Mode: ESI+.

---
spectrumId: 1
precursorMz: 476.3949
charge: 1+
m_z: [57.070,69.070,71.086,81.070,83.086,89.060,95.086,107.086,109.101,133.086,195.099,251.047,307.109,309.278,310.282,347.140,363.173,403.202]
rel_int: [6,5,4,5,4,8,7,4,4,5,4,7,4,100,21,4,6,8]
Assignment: Ion formula C26H54NO6+; adduct and structure open. Much of the strong signal is not assigned to this ion. tR 5.4 min.

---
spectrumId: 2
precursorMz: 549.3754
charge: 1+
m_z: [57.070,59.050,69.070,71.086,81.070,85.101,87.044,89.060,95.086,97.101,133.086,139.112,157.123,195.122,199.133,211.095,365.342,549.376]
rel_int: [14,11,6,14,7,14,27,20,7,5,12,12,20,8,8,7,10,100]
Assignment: Best ion formula, uncertain: C30H54NaO7+. tR 5.4 min.
Assigned peaks: 549.376: C30H54NaO7+ precursor | 365.342: C24H45O2+ | 211.095: C9H16NaO4+ | 199.133: C11H19O3+ | 195.122: C8H19O5+ | 157.123: C9H17O2+ | 139.112: C9H15O+ | 97.101: C7H13+ | 95.086: C7H11+ | 87.044: C4H7O2+ | 85.101: C6H13+ | 81.070: C6H9+ | 71.086: C5H11+ | 69.070: C5H9+ | 59.050: C3H7O+ | 57.070: C4H9+

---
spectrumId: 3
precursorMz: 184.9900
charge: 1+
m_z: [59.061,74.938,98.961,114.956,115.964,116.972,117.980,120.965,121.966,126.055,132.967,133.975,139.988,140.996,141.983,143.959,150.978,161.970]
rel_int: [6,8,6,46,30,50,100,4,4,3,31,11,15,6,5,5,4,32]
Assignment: Likely inorganic or metal-containing ion. Estimated probability 0.80. tR 5.4 min.

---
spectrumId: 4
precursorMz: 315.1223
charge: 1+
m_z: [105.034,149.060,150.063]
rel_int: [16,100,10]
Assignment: [M+H]+ of C18H18O5, probably Diethylene glycol dibenzoate, O=C(OCCOCCOC(=O)c1ccccc1)c1ccccc1. Estimated probability 0.84. tR 5.4 min.
Assigned peaks: 149.060: C9H9O2+ (piece *CCOC(=O)c1ccccc1) | 105.034: C7H5O+ benzoyl
Possible structures for C18H18O5 [M+H]+ (probability): Diethylene glycol dibenzoate, O=C(OCCOCCOC(=O)c1ccccc1)c1ccccc1, p=84% | other, p=16%

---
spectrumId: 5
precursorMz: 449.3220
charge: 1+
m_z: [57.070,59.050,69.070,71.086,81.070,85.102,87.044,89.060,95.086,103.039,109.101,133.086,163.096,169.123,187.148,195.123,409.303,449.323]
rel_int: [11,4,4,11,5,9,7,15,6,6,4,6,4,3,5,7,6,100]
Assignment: Best ion formula, uncertain: C25H46NaO5+. This scan alone may not settle the call. Estimated probability 0.60. tR 5.4 min.
Assigned peaks: 449.323: C25H46NaO5+ precursor | 195.123: C8H19O5+ | 187.148: C14H19+ | 169.123: C10H17O2+ | 163.096: C7H15O4+ | 109.101: C8H13+ | 103.039: C4H7O3+ | 95.086: C7H11+ | 87.044: C4H7O2+ | 85.102: C6H13+ | 81.070: C6H9+ | 71.086: C5H11+ | 69.070: C5H9+ | 59.050: C3H7O+ | 57.070: C4H9+

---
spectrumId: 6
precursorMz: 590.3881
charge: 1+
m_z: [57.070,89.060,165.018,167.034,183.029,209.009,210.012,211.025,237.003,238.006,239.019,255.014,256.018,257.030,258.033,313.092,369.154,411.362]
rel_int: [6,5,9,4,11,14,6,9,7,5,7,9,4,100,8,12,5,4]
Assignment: By mass alone: 89.060 C4H9O2+, 57.070 C4H9+. No formula scored well. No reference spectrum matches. tR 5.4 min.

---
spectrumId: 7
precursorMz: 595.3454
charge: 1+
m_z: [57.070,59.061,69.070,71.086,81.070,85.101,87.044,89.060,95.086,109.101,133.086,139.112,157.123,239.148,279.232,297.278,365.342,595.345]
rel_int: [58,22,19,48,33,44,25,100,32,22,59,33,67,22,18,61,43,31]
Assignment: By mass alone: 157.123 C9H17O2+, 139.112 C9H15O+, 109.101 C8H13+, 95.086 C7H11+, 89.060 C4H9O2+, 87.044 C4H7O2+, 85.101 C6H13+, 81.070 C6H9+, 71.086 C5H11+, 69.070 C5H9+, 59.061 C2H7N2+, 57.070 C4H9+. Ranked ion formulas (unconfirmed): C32H51O10+ 0.11. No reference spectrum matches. tR 5.4 min.

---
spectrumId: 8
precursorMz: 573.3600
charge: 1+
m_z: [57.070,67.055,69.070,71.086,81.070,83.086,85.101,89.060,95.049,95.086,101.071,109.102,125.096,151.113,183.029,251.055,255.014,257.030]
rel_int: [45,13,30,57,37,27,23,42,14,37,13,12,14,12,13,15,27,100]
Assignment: By mass alone: 151.113 C10H15O+, 109.102 C8H13+, 101.071 C4H9N2O+, 95.086 C7H11+, 95.049 C6H7O+, 89.060 C4H9O2+, 85.101 C6H13+, 83.086 C6H11+, 81.070 C6H9+, 71.086 C5H11+, 69.070 C5H9+, 67.055 C5H7+, 57.070 C4H9+. No formula scored well. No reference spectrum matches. tR 5.4 min.

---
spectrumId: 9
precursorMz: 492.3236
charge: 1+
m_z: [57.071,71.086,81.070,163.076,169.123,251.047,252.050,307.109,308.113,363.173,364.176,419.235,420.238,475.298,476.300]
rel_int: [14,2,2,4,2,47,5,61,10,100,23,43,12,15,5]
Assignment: Tentatively bis(2,4-ditert-butylphenyl) hydrogen phosphate, CC(C)(C)c1ccc(OP(=O)(O)Oc2ccc(C(C)(C)C)cc2C(C)(C)C)c(C(C)(C)C)c1 (C28H43O4P, [M+NH4]+). Likely class: Organic phosphoric acids and derivatives. Estimated probability 0.64. tR 5.4 min.
Assigned peaks: 475.298: C28H44O4P+ (NH3 lost) | 419.235: C24H36O4P+ (C4H11N lost) | 363.173: C20H28O4P+ | 307.109: C16H20O4P+ | 251.047: C12H12O4P+ | 57.071: C4H9+
Possible structures for C28H43O4P [M+NH4]+ (probability): bis(2,4-ditert-butylphenyl) hydrogen phosphate, CC(C)(C)c1ccc(OP(=O)(O)Oc2ccc(C(C)(C)C)cc2C(C)(C)C)c(C(C)(C)C)c1, p=64% | bis(2,6-ditert-butylphenyl) hydrogen phosphate, CC(C)(C)c1cccc(C(C)(C)C)c1OP(=O)(O)Oc1c(C(C)(C)C)cccc1C(C)(C)C, p=4% | bis(3,5-ditert-butylphenyl) hydrogen phosphate, CC(C)(C)c1cc(OP(=O)(O)Oc2cc(C(C)(C)C)cc(C(C)(C)C)c2)cc(C(C)(C)C)c1, p=3% | other, p=29%

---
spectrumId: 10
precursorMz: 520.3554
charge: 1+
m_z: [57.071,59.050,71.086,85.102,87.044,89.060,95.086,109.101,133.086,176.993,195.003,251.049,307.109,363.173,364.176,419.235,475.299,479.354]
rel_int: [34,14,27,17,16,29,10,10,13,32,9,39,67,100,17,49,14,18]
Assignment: Best ion formula, uncertain: C30H51NO4P+. Estimated probability 0.58. tR 5.5 min.
Assigned peaks: 479.354: C28H50NO3P+• | 475.299: C28H44O4P+ (C2H7N lost) | 419.235: C24H36O4P+ | 363.173: C20H28O4P+ | 307.109: C16H20O4P+ | 109.101: C8H13+ | 95.086: C7H11+ | 85.102: C6H13+ | 71.086: C5H11+ | 59.050: C3H7O+ | 57.071: C4H9+
Possible structures for C30H47O4P [M+NH4]+ (probability): bis(2,4-ditert-butylphenyl) ethyl phosphate, CCOP(=O)(Oc1ccc(C(C)(C)C)cc1C(C)(C)C)Oc1ccc(C(C)(C)C)cc1C(C)(C)C, p=53% | other, p=47%

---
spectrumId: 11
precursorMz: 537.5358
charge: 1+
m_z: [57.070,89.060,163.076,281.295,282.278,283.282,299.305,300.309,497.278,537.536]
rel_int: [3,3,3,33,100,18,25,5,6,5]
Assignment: Tentatively N-[2-(hexadecanoylamino)ethyl]hexadecanamide, CCCCCCCCCCCCCCCC(=O)NCCNC(=O)CCCCCCCCCCCCCCC or a related isomer (C34H68N2O2, [M+H]+). Likely class: Fatty Acyls. Estimated probability 0.68. tR 5.5 min.
Assigned peaks: 537.536: C34H69N2O2+ precursor | 299.305: C18H39N2O+ | 282.278: C18H36NO+ | 281.295: C18H37N2+
Possible structures for C34H68N2O2 [M+H]+ (probability): N-[2-(hexadecanoylamino)ethyl]hexadecanamide, CCCCCCCCCCCCCCCC(=O)NCCNC(=O)CCCCCCCCCCCCCCC, p=68% | other, p=32%

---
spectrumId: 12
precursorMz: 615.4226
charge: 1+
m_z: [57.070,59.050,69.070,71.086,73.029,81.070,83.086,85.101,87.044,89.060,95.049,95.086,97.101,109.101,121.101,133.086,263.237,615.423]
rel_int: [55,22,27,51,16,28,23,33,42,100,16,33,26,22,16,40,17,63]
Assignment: C35H60NaO7+; most likely C35H60O7 as [M+Na]+. No structure assigned. This scan alone may not settle the call. Estimated probability 0.71. tR 5.5 min.
Assigned peaks: 615.423: C35H60NaO7+ precursor | 263.237: C18H31O+ | 121.101: C9H13+ | 109.101: C8H13+ | 97.101: C7H13+ | 95.086: C7H11+ | 95.049: C6H7O+ | 87.044: C4H7O2+ | 85.101: C6H13+ | 83.086: C6H11+ | 81.070: C6H9+ | 73.029: C3H5O2+ | 71.086: C5H11+ | 69.070: C5H9+ | 59.050: C3H7O+ | 57.070: C4H9+

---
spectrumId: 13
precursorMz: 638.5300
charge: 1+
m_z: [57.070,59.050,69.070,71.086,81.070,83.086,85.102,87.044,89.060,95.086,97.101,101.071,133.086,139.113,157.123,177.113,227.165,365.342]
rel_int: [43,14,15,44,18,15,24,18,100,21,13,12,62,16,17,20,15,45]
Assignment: By mass alone: 157.123 C9H17O2+, 139.113 C9H15O+, 101.071 C4H9N2O+, 97.101 C7H13+, 95.086 C7H11+, 89.060 C4H9O2+, 87.044 C4H7O2+, 85.102 C6H13+, 83.086 C6H11+, 81.070 C6H9+, 71.086 C5H11+, 69.070 C5H9+, 59.050 C3H7O+, 57.070 C4H9+. No formula scored well. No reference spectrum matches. tR 5.5 min.

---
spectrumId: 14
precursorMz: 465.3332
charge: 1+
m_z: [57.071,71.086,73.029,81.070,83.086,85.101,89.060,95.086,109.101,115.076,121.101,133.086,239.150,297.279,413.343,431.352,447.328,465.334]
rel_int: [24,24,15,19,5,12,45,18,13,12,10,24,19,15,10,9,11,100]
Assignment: C29H46NaO3+; most likely C29H46O3 as [M+Na]+. No structure assigned. Another ion of the same compound would help confirm this. Estimated probability 0.75. tR 5.5 min.
Assigned peaks: 465.334: C29H46NaO3+ precursor | 413.343: C28H45O2+ (CHNaO lost) | 297.279: C19H37O2+ | 121.101: C9H13+ | 115.076: C6H11O2+ | 109.101: C8H13+ | 95.086: C7H11+ | 85.101: C6H13+ | 83.086: C6H11+ | 81.070: C6H9+ | 73.029: C3H5O2+ | 71.086: C5H11+ | 57.071: C4H9+

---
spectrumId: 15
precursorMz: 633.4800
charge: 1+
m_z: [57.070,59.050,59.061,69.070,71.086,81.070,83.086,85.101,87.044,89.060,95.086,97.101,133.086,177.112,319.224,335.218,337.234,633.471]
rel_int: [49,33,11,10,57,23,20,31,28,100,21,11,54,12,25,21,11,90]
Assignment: By mass alone: 133.086 C6H13O3+, 97.101 C7H13+, 95.086 C7H11+, 89.060 C4H9O2+, 87.044 C4H7O2+, 85.101 C6H13+, 83.086 C6H11+, 81.070 C6H9+, 71.086 C5H11+, 69.070 C5H9+, 59.061 C2H7N2+, 59.050 C3H7O+, 57.070 C4H9+. No formula scored well. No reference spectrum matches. tR 5.5 min.

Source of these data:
Source: Homo sapiens
Acquired on: Q Exactive
Study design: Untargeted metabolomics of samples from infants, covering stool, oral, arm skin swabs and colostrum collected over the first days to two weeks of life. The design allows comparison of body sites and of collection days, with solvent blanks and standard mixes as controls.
Extract: ethanol-water (9:1)
Material: feces
Time: day 5
Method: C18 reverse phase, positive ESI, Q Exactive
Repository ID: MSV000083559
